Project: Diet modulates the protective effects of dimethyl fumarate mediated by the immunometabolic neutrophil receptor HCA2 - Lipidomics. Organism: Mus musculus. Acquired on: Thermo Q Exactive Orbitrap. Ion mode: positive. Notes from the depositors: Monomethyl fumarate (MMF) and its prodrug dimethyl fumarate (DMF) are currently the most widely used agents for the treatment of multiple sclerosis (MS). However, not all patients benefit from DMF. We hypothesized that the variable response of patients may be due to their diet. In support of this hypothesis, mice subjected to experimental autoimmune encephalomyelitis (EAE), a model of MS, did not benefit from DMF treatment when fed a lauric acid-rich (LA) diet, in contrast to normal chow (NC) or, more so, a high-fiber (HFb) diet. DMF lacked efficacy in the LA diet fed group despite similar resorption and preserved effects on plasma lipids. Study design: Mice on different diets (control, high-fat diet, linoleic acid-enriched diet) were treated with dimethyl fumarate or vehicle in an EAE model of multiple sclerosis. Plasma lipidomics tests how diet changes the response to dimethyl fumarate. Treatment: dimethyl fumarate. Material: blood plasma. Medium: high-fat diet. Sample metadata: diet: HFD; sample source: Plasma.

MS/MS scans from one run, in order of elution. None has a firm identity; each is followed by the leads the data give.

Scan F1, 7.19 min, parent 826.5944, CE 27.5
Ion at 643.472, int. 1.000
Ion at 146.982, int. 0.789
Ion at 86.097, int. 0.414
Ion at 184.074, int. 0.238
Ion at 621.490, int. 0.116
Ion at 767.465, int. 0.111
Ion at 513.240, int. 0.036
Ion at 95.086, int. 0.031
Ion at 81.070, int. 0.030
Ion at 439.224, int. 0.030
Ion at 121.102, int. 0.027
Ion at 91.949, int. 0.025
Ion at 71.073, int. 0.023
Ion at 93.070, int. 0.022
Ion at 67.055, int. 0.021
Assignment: Probably PC 38:4;O, C46H84NO9P, as [M+H]+. (p = 0.74) The spectrum may be mixed.
Peak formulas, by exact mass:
- 86.097 C5H12N+
- 184.074 C5H15NO4P+
- 621.490 C34H70O7P+
- 643.472 C36H68O7P+

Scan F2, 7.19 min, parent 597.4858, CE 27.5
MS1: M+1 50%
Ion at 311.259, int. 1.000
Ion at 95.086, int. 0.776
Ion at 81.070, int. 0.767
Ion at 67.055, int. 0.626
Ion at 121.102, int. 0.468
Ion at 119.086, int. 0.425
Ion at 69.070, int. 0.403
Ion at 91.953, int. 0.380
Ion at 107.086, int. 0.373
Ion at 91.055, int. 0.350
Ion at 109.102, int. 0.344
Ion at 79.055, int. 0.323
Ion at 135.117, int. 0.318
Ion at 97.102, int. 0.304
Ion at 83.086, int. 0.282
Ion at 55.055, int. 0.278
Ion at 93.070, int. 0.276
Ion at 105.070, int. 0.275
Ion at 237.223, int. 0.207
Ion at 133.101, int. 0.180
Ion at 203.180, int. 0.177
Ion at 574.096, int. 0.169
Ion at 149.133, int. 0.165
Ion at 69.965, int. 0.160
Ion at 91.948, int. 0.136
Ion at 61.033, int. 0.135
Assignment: Tentative composition C39H65O4+.
Peak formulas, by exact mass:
- 55.055 C4H7+
- 67.055 C5H7+
- 69.070 C5H9+
- 79.055 C6H7+
- 81.070 C6H9+
- 83.086 C6H11+
- 91.055 C7H7+
- 93.070 C7H9+
- 95.086 C7H11+
- 97.102 C7H13+
- 105.070 C8H9+
- 107.086 C8H11+
- 109.102 C8H13+
- 119.086 C9H11+
- 121.102 C9H13+
- 133.101 C10H13+
- 135.117 C10H15+
- 149.133 C11H17+
- 203.180 C15H23+
- 237.223 C16H29O+
- 311.259 C19H35O3+

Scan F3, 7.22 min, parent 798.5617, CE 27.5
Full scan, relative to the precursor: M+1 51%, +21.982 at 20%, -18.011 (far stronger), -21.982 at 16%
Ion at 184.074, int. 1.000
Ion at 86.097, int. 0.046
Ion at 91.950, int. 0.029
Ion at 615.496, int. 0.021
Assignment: Probably PC 36:4;O, C44H80NO9P, as [M+H]+. (p = 0.86).
Peak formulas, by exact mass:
- 86.097 C5H12N+
- 184.074 C5H15NO4P+

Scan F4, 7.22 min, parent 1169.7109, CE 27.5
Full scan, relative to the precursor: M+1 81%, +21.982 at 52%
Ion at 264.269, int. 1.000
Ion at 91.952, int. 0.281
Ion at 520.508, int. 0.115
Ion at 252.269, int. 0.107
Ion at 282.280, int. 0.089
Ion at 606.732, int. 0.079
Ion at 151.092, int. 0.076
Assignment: Tentatively CCCCCCCCCCCCCC=CC(O)C(COC1OC(CO)C(OC2OC(CO)C(O)C(OC3(C(=O)O)CC(O)C(NC(=O)CO)C(C(O)C(O)CO)O3)C2O)C(O)C1O)NC(=O)CCCCCCCCCCCCCCC or a related isomer (C57H104N2O22, [M+H]+). A better scan would help confirm this. (p = 0.51).
Possible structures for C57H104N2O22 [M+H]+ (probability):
- CCCCCCCCCCCCCC=CC(O)C(COC1OC(CO)C(OC2OC(CO)C(O)C(OC3(C(=O)O)CC(O)C(NC(=O)CO)C(C(O)C(O)CO)O3)C2O)C(O)C1O)NC(=O)CCCCCCCCCCCCCCC, p=12%
- other, p=88%
Peak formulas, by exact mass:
- 252.269 C17H34N+
- 264.269 C18H34N+
- 282.280 C18H36NO+

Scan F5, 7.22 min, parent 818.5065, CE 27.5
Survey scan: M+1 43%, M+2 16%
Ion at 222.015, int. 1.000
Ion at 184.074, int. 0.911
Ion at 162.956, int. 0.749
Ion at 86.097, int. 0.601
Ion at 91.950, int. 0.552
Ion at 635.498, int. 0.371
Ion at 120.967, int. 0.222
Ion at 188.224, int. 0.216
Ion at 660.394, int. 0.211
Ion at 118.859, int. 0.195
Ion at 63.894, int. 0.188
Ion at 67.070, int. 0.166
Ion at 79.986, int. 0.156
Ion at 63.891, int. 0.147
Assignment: Tentative composition C44H78KNO8P+. This ion alone may not settle the call. (p = 0.80).
Peak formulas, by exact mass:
- 86.097 C5H12N+
- 162.956 C2H5KO4P+

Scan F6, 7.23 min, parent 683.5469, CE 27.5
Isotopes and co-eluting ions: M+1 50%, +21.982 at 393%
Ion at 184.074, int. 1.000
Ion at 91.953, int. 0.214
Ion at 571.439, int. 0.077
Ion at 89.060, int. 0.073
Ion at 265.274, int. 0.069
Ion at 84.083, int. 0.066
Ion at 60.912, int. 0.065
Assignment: A weak lead: SM 34:2;O2, C39H77N2O6P, [M+H-H2O]+. (p = 0.51).
Peak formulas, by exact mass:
- 184.074 C5H15NO4P+

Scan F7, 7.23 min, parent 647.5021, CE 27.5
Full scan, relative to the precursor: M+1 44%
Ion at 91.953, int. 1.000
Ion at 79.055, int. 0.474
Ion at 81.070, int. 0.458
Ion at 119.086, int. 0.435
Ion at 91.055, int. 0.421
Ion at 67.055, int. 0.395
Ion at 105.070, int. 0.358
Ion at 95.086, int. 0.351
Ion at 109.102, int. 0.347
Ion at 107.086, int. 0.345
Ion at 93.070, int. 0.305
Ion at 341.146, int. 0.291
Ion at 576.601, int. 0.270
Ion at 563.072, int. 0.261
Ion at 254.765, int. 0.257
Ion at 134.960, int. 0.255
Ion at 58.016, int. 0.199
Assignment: Small ions: 119.086 C9H11+, 109.102 C8H13+, 107.086 C8H11+, 105.070 C8H9+, 95.086 C7H11+, 93.070 C7H9+, 91.055 C7H7+, 81.070 C6H9+, 79.055 C6H7+, 67.055 C5H7+. Often a marker: 91.055 (benzyl or tropylium); isomers are possible. Formula: undetermined. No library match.

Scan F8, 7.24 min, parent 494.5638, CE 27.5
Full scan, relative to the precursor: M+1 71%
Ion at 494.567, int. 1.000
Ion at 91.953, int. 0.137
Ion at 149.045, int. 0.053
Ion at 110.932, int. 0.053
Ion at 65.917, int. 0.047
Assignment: Reads as inorganic or metal-containing ion. (p = 0.65)

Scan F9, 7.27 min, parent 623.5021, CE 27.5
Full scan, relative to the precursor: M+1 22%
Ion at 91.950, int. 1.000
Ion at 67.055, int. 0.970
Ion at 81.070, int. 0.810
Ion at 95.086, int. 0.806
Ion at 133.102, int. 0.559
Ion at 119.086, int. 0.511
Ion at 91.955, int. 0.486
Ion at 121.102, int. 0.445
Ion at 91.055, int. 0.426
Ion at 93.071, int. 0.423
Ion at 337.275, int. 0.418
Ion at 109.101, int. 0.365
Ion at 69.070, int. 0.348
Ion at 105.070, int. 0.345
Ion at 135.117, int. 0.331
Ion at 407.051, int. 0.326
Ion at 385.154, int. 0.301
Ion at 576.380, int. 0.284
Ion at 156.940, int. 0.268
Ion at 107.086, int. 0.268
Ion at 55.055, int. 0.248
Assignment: The ion is C41H67O4+. Likely class: Glycerolipids. A better scan would help confirm this. (p = 0.95).
Peak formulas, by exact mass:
- 55.055 C4H7+
- 67.055 C5H7+
- 69.070 C5H9+
- 81.070 C6H9+
- 91.055 C7H7+
- 93.071 C7H9+
- 95.086 C7H11+
- 105.070 C8H9+
- 107.086 C8H11+
- 109.101 C8H13+
- 119.086 C9H11+
- 121.102 C9H13+
- 133.102 C10H13+
- 135.117 C10H15+
- 337.275 C21H37O3+

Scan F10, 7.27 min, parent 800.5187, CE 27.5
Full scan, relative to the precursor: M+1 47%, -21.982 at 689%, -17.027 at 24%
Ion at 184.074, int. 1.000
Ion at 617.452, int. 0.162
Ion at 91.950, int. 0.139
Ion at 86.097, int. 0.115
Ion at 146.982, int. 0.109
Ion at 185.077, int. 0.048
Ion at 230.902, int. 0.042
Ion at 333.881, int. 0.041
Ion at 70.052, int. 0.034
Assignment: Tentative composition C44H76NNaO8P+. Likely class: Glycerophospholipids. (p = 0.81).
Peak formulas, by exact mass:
- 86.097 C5H12N+
- 146.982 C2H5NaO4P+

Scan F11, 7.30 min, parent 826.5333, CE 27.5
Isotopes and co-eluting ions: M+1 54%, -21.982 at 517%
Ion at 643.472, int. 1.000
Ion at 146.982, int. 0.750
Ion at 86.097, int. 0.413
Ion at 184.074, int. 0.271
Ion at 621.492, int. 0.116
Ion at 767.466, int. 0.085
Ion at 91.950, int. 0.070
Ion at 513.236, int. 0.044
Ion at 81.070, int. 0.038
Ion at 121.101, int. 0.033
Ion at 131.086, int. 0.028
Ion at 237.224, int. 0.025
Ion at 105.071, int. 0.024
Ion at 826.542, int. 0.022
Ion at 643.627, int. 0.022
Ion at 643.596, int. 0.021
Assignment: Ion C46H78NNaO8P+, likely [M+Na]+ of C46H78NO8P; structure open. (p = 0.86).
Peak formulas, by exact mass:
- 86.097 C5H12N+
- 146.982 C2H5NaO4P+
- 767.466 C43H69NaO8P+
- 826.542 precursor

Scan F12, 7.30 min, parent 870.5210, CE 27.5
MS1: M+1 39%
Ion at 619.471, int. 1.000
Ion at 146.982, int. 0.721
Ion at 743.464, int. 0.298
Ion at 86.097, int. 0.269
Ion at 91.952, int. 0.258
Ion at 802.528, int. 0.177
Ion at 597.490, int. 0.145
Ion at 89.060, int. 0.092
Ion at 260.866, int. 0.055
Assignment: Small ions: 89.060 C4H9O2+, 86.097 C5H12N+. Often a marker: 86.097 (leucine or isoleucine immonium); isomers are possible. Formula: undetermined. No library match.

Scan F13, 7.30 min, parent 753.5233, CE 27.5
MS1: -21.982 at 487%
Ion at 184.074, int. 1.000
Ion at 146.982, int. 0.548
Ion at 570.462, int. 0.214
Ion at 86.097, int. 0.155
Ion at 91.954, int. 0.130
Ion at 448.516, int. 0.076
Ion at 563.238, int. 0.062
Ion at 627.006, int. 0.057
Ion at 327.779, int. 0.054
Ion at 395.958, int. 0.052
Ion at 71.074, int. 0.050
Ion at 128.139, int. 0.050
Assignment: The ion is C40H76NNaO8P+. Likely class: Glycerophospholipids. What was isolated is the M+1 isotope of that ion. (p = 0.92)

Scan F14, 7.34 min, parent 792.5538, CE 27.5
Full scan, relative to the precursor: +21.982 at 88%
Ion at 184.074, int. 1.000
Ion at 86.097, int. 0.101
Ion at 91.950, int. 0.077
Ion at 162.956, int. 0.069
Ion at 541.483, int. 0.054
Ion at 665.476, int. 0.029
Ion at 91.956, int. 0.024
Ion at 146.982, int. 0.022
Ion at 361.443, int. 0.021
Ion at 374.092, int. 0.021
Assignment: Tentative composition C45H79NO8P+.
Peak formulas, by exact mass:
- 86.097 C5H12N+
- 184.074 C5H15NO4P+
- 541.483 C33H65O5+

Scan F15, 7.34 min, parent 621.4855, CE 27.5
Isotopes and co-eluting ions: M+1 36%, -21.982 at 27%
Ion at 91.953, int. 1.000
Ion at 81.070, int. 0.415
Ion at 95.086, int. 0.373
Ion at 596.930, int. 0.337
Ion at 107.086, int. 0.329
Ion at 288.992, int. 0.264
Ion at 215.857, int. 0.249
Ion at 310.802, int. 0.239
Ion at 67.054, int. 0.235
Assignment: Small ions: 107.086 C8H11+, 95.086 C7H11+, 81.070 C6H9+, 67.054 C5H7+. Formula: undetermined. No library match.
